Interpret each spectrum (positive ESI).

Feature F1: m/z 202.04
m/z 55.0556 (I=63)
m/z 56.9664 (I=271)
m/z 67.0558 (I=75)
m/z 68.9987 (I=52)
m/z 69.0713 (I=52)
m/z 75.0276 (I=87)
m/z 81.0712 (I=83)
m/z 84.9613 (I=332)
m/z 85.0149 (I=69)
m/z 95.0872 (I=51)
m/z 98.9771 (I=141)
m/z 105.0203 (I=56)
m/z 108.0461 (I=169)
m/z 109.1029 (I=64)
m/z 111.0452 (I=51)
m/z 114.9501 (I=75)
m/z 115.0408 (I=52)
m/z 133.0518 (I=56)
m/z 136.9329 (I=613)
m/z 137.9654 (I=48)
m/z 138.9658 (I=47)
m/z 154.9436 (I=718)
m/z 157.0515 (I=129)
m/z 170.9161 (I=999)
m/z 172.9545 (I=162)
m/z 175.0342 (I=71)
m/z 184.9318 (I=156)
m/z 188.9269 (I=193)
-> Reads as inorganic or metal-containing ion. This scan alone may not settle the call. RT 197 s.

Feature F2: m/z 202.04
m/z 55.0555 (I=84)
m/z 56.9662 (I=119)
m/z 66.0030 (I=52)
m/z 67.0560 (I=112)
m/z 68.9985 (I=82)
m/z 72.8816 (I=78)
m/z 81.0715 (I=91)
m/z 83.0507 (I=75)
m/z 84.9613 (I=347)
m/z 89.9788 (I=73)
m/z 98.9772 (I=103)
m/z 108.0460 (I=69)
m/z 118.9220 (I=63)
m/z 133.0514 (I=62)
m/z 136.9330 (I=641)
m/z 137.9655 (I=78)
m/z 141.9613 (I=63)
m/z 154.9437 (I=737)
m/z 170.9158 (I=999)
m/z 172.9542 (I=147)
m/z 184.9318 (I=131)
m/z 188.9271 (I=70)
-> Reads as inorganic or metal-containing ion. RT 200 s.

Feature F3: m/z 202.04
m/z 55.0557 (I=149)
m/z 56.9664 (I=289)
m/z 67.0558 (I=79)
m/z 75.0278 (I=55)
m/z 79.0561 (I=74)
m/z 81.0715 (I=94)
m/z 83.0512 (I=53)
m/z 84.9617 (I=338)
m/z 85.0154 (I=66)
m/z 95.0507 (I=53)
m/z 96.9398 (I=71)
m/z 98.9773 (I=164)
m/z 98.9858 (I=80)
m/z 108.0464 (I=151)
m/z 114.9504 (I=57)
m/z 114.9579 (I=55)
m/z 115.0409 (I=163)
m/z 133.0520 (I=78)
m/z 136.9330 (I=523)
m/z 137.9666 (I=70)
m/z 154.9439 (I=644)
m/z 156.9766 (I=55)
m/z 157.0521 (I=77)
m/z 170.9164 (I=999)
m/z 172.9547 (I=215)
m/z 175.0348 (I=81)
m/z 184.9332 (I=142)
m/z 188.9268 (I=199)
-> Reads as inorganic or metal-containing ion. This scan alone may not settle the call. RT 204 s.

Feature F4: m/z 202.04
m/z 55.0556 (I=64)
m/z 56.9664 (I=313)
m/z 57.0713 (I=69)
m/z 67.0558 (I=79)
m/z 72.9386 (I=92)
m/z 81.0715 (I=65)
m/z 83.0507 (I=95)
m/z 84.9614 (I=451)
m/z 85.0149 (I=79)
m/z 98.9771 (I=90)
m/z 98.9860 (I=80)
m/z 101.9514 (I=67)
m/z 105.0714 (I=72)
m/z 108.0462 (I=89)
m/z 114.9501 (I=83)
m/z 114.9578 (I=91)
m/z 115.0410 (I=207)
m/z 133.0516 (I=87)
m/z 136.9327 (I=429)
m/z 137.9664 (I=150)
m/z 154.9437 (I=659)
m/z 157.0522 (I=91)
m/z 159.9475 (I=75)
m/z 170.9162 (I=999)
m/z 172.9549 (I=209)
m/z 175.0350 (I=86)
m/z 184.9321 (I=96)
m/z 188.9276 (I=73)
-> Reads as inorganic or metal-containing ion. This scan alone may not settle the call. RT 208 s.

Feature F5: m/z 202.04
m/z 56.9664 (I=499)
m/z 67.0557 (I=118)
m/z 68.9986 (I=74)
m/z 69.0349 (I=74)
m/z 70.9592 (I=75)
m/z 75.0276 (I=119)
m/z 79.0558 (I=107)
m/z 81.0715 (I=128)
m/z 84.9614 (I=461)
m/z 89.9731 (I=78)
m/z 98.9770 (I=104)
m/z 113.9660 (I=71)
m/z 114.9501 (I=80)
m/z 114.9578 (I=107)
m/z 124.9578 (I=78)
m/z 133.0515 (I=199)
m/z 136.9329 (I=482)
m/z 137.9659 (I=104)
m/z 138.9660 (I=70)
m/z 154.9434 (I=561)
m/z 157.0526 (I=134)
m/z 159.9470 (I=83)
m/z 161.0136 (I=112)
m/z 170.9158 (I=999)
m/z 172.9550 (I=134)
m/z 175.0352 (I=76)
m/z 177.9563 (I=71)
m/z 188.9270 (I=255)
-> Reads as inorganic or metal-containing ion. This scan alone may not settle the call. RT 211 s.

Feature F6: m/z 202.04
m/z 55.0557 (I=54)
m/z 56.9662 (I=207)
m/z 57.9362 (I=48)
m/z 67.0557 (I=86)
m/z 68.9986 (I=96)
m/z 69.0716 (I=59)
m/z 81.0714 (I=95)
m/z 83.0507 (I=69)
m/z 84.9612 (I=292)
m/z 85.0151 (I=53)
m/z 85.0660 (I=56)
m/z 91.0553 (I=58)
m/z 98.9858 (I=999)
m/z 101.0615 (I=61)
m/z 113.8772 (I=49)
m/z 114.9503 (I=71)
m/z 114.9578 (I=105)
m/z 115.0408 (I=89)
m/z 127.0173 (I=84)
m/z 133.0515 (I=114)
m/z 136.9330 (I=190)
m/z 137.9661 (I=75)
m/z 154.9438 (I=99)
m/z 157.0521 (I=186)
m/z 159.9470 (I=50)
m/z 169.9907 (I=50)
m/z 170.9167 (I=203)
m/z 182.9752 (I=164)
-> Reads as inorganic or metal-containing ion. This scan alone may not settle the call. RT 245 s.

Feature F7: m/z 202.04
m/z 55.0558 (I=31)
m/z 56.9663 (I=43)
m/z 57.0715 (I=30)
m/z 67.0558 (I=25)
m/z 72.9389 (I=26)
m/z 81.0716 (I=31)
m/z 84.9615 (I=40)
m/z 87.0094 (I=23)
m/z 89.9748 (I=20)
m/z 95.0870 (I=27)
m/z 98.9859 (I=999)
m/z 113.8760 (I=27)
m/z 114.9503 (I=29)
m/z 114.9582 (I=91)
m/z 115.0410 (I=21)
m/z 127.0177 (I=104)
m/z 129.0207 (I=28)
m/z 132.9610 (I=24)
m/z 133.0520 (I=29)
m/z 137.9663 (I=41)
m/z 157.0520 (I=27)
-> Reads as inorganic or metal-containing ion. This scan alone may not settle the call. RT 292 s.

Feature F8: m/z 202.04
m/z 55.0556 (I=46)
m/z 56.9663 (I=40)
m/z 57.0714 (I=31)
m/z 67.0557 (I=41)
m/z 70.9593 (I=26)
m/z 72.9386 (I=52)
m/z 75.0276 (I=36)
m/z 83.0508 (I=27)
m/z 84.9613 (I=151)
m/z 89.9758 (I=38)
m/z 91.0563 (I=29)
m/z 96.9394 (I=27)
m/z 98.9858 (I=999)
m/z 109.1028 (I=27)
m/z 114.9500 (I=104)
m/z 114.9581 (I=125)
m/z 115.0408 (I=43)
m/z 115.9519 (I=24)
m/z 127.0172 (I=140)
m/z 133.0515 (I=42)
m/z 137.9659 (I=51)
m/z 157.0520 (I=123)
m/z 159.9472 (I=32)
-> Reads as inorganic or metal-containing ion. RT 296 s.

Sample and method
Listed for the study as a whole: Bacteria, Fungi
MS platform: Q Exactive Plus
Preparation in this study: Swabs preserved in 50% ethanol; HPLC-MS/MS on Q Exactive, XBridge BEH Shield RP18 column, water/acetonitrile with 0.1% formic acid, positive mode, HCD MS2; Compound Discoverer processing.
Run details: material: building material coupon swab; setting: high humidity chamber (94% relative humidity)
Title: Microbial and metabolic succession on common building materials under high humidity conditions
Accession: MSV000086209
